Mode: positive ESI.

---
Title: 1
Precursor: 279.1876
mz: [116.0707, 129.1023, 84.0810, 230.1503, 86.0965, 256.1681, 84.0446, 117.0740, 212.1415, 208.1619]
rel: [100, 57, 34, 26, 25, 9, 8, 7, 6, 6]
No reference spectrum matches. No formula scored well. Small ions: 116.0707 C5H10NO2+, 86.0965 C5H12N+, 84.0810 C5H10N+. Eluted at 135 s.

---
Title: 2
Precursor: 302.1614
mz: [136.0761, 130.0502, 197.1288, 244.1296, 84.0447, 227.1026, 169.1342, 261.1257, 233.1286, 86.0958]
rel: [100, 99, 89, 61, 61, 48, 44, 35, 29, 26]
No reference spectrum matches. No formula scored well. Small ions: 86.0958 C5H12N+, 84.0447 C4H6NO+. Eluted at 137 s.

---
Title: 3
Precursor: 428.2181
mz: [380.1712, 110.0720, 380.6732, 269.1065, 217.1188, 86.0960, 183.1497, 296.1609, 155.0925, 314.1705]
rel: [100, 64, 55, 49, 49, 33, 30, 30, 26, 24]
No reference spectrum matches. No formula scored well. Small ions: 86.0960 C5H12N+. Eluted at 138 s.

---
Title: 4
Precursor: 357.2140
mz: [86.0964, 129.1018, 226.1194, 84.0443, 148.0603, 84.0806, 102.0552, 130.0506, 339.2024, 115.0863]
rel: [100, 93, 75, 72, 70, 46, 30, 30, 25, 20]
Likely formula C16H28N4O5 ([M+H]+, ion C16H29N4O5+). Estimated probability 0.87. Eluted at 138 s.
Annotated peaks: m/z 84.0443 C4H6NO+ | m/z 84.0806 C5H10N+ | m/z 86.0964 C5H12N+ | m/z 102.0552 C4H8NO2+ | m/z 115.0863 C5H11N2O+ | m/z 129.1018 C6H13N2O+ | m/z 130.0506 C5H8NO3+ | m/z 148.0603 C5H10NO4+ | m/z 339.2024 C16H27N4O4+

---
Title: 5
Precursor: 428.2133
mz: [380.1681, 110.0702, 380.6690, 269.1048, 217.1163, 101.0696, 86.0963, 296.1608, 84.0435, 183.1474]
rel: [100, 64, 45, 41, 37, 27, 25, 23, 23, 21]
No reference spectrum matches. No formula scored well. Small ions: 101.0696 C4H9N2O+, 86.0963 C5H12N+. Eluted at 138 s.

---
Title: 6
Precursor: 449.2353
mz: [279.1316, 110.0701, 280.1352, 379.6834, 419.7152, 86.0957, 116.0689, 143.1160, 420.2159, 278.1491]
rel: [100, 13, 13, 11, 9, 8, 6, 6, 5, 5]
Likely formula C22H32N4O6 ([M+H]+, ion C22H33N4O6+). Estimated probability 0.80. Eluted at 138 s.
Annotated peaks: m/z 86.0957 C5H12N+ | m/z 110.0701 C5H8N3+ | m/z 143.1160 C7H15N2O+ | m/z 278.1491 C14H20N3O3+ | m/z 420.2159 C21H30N3O6+

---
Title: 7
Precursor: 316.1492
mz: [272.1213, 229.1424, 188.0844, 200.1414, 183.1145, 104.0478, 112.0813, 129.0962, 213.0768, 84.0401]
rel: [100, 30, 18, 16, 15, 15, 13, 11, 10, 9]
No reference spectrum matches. Candidate ion formulas, none certain: C13H22N3O6+ 0.12. Eluted at 140 s.

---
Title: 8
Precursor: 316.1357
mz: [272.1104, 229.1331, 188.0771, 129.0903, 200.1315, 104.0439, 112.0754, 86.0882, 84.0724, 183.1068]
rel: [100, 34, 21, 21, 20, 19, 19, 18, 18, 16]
Best ion formula, uncertain: C21H18NO2+. Possibly formed in the source. Much of the strong signal is not assigned to this ion. Eluted at 142 s.

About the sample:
Species named by the depositors: Escherichia coli
MS platform: maXis 4G
Extract: solid-phase extraction, methanol eluate
Medium: tryptic soy broth
Material: culture supernatant
Title: AMG Bloom Attack
Tags: bacteria, cultures, bloom
